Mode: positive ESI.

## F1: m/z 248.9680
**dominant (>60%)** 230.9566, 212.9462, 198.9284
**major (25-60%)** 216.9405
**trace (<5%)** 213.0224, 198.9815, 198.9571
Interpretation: Likely inorganic or metal-containing ion. Elutes at 0.6 min.

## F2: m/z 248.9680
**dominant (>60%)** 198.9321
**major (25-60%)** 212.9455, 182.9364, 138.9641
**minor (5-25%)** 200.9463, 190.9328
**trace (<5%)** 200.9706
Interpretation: Likely inorganic or metal-containing ion. Elutes at 0.6 min.

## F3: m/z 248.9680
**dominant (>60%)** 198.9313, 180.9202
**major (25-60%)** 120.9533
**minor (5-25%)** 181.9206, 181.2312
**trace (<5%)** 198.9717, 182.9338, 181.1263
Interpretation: Likely inorganic or metal-containing ion. Elutes at 0.6 min.

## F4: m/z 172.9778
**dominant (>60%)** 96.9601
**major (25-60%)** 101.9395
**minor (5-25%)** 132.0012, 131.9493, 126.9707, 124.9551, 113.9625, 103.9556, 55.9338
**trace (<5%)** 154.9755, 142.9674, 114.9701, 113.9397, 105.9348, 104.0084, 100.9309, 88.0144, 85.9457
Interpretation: Likely inorganic or metal-containing ion. Elutes at 0.6 min.

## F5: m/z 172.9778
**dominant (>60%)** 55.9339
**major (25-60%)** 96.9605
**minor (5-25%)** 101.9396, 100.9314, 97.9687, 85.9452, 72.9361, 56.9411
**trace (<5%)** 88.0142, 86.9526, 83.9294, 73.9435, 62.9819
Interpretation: Likely inorganic or metal-containing ion. Elutes at 0.6 min.

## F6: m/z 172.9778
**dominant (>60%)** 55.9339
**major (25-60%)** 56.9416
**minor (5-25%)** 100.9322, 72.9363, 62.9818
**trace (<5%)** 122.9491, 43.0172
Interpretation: Likely inorganic or metal-containing ion. Elutes at 0.6 min.

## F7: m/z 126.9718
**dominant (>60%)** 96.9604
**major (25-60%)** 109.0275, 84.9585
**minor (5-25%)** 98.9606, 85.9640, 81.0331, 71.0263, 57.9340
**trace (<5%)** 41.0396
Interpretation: Likely inorganic or metal-containing ion. Elutes at 0.6 min.

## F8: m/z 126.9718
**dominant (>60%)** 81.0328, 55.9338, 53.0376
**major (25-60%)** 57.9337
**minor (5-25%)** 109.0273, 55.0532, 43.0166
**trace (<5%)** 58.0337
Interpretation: Ion formula probably C3H5Cl2O+. A better scan would help confirm this. Some main peaks are unassigned, so the spectrum may be mixed. Elutes at 0.6 min.

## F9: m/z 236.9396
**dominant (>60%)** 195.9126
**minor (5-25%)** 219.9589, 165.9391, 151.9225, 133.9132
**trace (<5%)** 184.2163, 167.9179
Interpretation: Likely inorganic or metal-containing ion. Elutes at 0.6 min.

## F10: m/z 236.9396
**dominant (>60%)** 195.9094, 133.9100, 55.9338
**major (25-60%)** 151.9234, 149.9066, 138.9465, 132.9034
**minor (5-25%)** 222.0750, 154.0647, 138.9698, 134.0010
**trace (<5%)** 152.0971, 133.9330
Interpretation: Likely inorganic or metal-containing ion. Elutes at 0.6 min.

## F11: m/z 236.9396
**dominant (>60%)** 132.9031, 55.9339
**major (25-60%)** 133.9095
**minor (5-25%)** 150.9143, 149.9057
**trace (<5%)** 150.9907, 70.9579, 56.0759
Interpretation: Likely inorganic or metal-containing ion. Elutes at 0.6 min.

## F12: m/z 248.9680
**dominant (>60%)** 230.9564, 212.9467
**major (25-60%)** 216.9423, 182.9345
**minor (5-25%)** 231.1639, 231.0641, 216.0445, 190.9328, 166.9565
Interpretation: Likely inorganic or metal-containing ion. Elutes at 0.7 min.

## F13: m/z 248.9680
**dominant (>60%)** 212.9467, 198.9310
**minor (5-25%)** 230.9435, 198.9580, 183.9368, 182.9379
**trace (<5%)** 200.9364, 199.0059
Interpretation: Likely inorganic or metal-containing ion. Elutes at 0.7 min.

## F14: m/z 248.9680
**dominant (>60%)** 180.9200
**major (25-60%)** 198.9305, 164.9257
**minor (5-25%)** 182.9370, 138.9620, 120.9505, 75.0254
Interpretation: Likely inorganic or metal-containing ion. Elutes at 0.7 min.

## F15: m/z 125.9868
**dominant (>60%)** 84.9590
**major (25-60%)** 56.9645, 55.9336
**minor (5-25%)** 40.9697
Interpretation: Likely inorganic or metal-containing ion. Elutes at 0.7 min.

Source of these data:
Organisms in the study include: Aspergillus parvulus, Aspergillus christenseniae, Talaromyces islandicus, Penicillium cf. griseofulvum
Instrument: 6545 Q-TOF LC/MS
Study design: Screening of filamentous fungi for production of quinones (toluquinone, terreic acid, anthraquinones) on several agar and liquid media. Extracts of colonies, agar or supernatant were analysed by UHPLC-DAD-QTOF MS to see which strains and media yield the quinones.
Title: Production of fungal quinones - problems and prospects MS data
Keywords: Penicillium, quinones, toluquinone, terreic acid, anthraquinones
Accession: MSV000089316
